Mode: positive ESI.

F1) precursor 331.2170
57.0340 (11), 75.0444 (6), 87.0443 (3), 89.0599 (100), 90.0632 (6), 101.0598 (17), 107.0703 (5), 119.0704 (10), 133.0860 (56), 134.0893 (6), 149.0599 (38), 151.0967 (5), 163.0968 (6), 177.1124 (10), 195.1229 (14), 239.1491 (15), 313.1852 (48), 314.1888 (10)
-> By mass alone: 119.0704 C5H11O3+, 89.0599 C4H9O2+, 75.0444 C3H7O2+, 57.0340 C3H5O+. No formula scored well. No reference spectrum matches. tR 80 s.

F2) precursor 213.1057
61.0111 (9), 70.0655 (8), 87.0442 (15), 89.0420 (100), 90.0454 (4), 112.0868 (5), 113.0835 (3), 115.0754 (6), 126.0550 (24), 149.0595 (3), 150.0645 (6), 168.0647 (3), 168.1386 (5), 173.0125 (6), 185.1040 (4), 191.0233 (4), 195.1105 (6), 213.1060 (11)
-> By mass alone: 70.0655 C4H8N+. No formula scored well. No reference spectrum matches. tR 29 s.

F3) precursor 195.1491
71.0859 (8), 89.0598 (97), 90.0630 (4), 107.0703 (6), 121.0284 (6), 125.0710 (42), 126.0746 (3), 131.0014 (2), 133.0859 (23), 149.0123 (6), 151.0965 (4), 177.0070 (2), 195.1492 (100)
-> Best ion formula, uncertain: C11H19N2O+. Another ion of the same compound would help confirm this. tR 49 s.

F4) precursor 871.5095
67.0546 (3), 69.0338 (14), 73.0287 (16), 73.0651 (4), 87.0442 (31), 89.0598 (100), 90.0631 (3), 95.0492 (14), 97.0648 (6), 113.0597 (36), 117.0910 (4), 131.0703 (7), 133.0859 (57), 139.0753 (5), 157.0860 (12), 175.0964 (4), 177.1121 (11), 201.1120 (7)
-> By mass alone: 89.0598 C4H9O2+, 87.0442 C4H7O2+, 73.0287 C3H5O2+, 69.0338 C4H5O+. No formula scored well. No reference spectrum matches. tR 129 s.

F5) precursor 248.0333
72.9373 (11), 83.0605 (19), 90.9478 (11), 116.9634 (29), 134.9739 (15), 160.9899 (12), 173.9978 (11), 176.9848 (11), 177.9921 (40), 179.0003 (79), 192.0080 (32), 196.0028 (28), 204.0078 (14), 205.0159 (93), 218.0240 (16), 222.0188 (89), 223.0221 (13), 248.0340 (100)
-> Precursor loses CH2O to 218.0240. Formula candidates: C7H10N3O5S+ (score 0.64, explains 89%); C10H7ClN5O+ (score 0.33, explains 74%). If right, neutral C7H9N3O5S, [M+H]+. If C7H10N3O5S+: fragments: 222.0188 C5H8N3O5S+, 218.0240 C6H8N3O4S+, 204.0078 C5H6N3O4S+, 196.0028 C3H6N3O5S+, 192.0080 C4H6N3O4S+, 179.0003 C5H7O5S+, 177.9921 C3H4N3O4S+, 176.9848 C5H5O5S+, 173.9978 C4H4N3O3S+, 160.9899 C5H5O4S+, 134.9739 C3H3O4S+, 116.9634 C3HO3S+, 83.0605 C4H7N2+. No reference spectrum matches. tR 39 s.

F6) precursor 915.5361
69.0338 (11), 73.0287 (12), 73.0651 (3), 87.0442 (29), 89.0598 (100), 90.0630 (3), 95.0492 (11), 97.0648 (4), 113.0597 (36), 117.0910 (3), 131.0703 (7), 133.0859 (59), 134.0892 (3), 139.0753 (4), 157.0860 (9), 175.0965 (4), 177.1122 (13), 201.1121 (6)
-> By mass alone: 89.0598 C4H9O2+, 87.0442 C4H7O2+, 73.0287 C3H5O2+, 69.0338 C4H5O+. No formula scored well. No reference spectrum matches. tR 132 s.

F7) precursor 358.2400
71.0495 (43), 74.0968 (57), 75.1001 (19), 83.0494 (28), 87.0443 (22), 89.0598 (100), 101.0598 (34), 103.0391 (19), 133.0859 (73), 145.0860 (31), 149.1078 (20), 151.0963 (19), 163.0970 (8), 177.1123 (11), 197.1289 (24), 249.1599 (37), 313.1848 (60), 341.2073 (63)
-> By mass alone: 103.0391 C4H7O3+, 89.0598 C4H9O2+, 87.0443 C4H7O2+, 74.0968 C4H12N+. No formula scored well. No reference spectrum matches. tR 90 s.

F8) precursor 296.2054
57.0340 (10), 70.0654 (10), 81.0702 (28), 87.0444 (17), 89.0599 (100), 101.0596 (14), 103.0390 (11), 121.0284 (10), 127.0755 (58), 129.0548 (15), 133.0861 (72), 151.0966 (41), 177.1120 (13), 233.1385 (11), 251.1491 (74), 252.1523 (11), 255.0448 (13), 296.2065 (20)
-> Ion C13H30NO6+, likely [M+NH4]+ of C13H26O6; structure open. This scan alone may not settle the call. tR 84 s.
Peaks: 57.0340: C3H5O+; 81.0702: C6H9+; 87.0444: C4H7O2+; 89.0599: C4H9O2+; 101.0596: C5H9O2+; 103.0390: C4H7O3+; 121.0284: C7H5O2+; 127.0755: C7H11O2+; 129.0548: C6H9O3+; 151.0966: C6H15O4+; 177.1120: C8H17O4+; 233.1385: C11H21O5+ (C2H9NO lost); 251.1491: C11H23O6+ (C2H7N lost); 296.2065: precursor

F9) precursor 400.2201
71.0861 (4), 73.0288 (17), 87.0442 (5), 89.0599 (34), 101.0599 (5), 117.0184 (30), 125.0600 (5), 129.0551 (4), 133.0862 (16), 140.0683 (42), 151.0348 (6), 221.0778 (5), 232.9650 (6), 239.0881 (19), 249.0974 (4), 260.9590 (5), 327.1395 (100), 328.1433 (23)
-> By mass alone: 89.0599 C4H9O2+, 73.0288 C3H5O2+. No formula scored well. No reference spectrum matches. tR 84 s.

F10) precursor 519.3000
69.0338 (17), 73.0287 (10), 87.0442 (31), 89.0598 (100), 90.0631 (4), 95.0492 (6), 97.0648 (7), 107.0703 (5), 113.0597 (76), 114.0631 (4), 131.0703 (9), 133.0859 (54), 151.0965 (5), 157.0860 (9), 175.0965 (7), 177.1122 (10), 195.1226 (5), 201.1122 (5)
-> By mass alone: 89.0598 C4H9O2+, 87.0442 C4H7O2+, 73.0287 C3H5O2+, 69.0338 C4H5O+. Formula candidates: C22H47O13+ (score 0.09, explains 92%). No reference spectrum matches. tR 110 s.

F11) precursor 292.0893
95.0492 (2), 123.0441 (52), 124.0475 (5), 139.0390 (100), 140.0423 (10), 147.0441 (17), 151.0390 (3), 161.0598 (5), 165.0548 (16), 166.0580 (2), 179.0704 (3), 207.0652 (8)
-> Best ion formula, uncertain: C15H15O6+. What was isolated is the M+1 isotope of that ion. tR 89 s.

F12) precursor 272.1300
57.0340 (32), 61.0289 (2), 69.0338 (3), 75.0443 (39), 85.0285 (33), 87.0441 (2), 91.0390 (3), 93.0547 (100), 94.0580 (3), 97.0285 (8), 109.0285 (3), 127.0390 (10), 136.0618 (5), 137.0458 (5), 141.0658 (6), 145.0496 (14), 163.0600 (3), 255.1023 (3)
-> By mass alone: 93.0547 C3H9O3+, 85.0285 C4H5O2+, 75.0443 C3H7O2+, 57.0340 C3H5O+. Formula candidates: C13H22NO3S+ (score 0.20, explains 71%). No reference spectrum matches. tR 20 s.

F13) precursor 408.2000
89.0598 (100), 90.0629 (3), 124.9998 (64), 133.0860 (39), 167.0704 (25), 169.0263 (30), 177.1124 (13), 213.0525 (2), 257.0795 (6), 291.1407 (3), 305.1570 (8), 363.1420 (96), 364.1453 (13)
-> Precursor loses C2H7N to 363.1420. By mass alone: 89.0598 C4H9O2+. No formula scored well. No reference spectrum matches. tR 46 s.

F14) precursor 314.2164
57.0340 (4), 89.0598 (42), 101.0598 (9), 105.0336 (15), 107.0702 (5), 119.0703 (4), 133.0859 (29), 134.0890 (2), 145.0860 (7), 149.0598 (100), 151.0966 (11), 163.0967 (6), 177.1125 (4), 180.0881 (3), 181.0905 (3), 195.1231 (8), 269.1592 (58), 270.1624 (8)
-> Best ion formula, uncertain: C13H32NO7+. tR 44 s.
Peaks: 89.0598: C4H9O2+; 101.0598: C5H9O2+; 105.0336: C7H5O+; 107.0702: C4H11O3+; 119.0703: C5H11O3+; 145.0860: C7H13O3+; 149.0598: C9H9O2+; 151.0966: C6H15O4+; 163.0967: C7H15O4+; 195.1231: C8H19O5+; 269.1592: C11H25O7+ (C2H7N lost)

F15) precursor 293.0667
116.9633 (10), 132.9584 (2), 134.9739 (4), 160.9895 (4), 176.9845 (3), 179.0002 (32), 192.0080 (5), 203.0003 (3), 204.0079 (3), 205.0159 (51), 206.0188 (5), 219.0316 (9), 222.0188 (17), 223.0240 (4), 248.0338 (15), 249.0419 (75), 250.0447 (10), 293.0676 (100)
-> Reads as iron adduct ion (FeC8H19N3O5+). tR 68 s.

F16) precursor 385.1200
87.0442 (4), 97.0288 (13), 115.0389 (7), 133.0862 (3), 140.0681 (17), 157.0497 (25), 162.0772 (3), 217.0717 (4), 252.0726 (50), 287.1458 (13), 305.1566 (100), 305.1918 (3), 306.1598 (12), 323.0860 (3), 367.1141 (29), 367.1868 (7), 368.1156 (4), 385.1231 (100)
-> By mass alone: 115.0389 C5H7O3+, 97.0288 C5H5O2+. No formula scored well. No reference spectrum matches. tR 47 s.

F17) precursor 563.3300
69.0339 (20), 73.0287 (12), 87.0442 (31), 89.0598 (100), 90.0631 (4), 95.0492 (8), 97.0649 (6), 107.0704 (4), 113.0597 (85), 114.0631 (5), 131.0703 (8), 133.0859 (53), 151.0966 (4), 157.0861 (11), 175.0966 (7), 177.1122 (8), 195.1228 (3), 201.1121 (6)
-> By mass alone: 89.0598 C4H9O2+, 87.0442 C4H7O2+, 73.0287 C3H5O2+, 69.0339 C4H5O+. No formula scored well. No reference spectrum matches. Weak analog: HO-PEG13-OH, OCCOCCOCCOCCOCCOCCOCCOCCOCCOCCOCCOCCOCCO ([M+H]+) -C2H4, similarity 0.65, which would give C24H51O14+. tR 112 s.

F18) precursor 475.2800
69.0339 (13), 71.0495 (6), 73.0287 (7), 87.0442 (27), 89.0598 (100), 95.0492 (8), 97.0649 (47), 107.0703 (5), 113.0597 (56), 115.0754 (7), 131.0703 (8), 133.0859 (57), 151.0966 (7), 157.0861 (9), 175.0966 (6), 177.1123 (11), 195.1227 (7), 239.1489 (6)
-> By mass alone: 89.0598 C4H9O2+, 87.0442 C4H7O2+, 73.0287 C3H5O2+, 71.0495 C4H7O+, 69.0339 C4H5O+. Formula candidates: C26H39N2O6+ (score 0.22, explains 97%); C24H44O7P+ (score 0.15, explains 100%). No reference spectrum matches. tR 106 s.

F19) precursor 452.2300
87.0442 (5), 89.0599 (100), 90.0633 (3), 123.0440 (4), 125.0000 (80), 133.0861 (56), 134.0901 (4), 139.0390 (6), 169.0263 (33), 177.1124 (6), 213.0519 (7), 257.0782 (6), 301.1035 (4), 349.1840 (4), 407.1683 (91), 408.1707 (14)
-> Best ion formula, uncertain: C24H30N5O4+. The call may need more than this one scan. tR 76 s.
Structure candidates for C24H29N5O4 [M+H]+, most likely first: 0.51 Valeryl-4-hydroxyvalsartan, CC(O)CCC(=O)N(Cc1ccc(-c2ccccc2-c2nn[nH]n2)cc1)C(C(=O)O)C(C)C; 0.49 other
Peaks: 87.0442: C4H7O2+; 123.0440: C7H7O2+; 139.0390: C7H7O3+

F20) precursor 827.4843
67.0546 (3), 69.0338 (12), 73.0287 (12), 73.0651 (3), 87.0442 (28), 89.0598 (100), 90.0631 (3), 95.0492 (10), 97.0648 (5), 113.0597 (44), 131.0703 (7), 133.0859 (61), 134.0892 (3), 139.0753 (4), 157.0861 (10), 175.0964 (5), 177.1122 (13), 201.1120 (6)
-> By mass alone: 89.0598 C4H9O2+, 87.0442 C4H7O2+, 73.0287 C3H5O2+, 69.0338 C4H5O+. No formula scored well. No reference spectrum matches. tR 128 s.

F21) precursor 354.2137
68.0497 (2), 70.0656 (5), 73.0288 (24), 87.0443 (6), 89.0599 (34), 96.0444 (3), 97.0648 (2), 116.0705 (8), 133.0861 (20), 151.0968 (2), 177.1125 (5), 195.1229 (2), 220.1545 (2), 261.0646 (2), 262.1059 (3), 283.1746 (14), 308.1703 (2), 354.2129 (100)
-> By mass alone: 116.0705 C5H10NO2+, 89.0599 C4H9O2+, 87.0443 C4H7O2+, 73.0288 C3H5O2+, 70.0656 C4H8N+, 68.0497 C4H6N+. Formula candidates: C15H32NO8+ (score 0.22, explains 93%). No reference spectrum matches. tR 87 s.

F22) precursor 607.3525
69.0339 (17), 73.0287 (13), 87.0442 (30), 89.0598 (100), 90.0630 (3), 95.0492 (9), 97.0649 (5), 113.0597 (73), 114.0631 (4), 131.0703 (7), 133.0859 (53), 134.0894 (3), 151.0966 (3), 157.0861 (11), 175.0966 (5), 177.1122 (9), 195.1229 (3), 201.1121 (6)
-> Best ion formula, uncertain: C26H55O15+. tR 116 s.
Peaks: 69.0339: C4H5O+; 73.0287: C3H5O2+; 87.0442: C4H7O2+; 89.0598: C4H9O2+; 95.0492: C6H7O+; 97.0649: C6H9O+; 113.0597: C6H9O2+; 131.0703: C6H11O3+; 157.0861: C8H13O3+; 175.0966: C8H15O4+; 177.1122: C8H17O4+; 201.1121: C10H17O4+

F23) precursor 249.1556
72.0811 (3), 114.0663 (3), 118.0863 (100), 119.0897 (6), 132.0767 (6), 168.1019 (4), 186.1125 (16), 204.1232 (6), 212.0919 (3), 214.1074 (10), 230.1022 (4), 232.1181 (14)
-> By mass alone: 118.0863 C5H12NO2+. Formula candidates: C9H21N4O4+ (score 0.11, explains 82%). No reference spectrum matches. tR 19 s.

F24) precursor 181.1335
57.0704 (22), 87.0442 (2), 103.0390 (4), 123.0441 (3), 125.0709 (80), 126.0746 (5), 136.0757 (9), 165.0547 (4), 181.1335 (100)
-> Ion C10H17N2O+, likely [M+H]+ of C10H16N2O; structure open. tR 26 s.
Peaks: 57.0704: C4H9+; 125.0709: C6H9N2O+ (C4H8 lost); 136.0757: C8H10NO+ (C2H7N lost); 181.1335: precursor

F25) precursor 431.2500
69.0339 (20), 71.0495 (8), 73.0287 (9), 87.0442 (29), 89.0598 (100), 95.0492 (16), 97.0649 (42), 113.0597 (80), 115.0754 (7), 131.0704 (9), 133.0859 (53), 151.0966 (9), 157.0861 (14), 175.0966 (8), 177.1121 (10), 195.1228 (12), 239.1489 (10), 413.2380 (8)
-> By mass alone: 89.0598 C4H9O2+, 87.0442 C4H7O2+, 73.0287 C3H5O2+, 71.0495 C4H7O+, 69.0339 C4H5O+. Formula candidates: C19H35N4O7+ (score 0.38, explains 100%). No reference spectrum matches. tR 99 s.

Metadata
Organism: Homo sapiens
MS platform: Q Exactive
Extract: ethanol-water (9:1)
Time: day 7
Method: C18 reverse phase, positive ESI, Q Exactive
Material: feces
Accession: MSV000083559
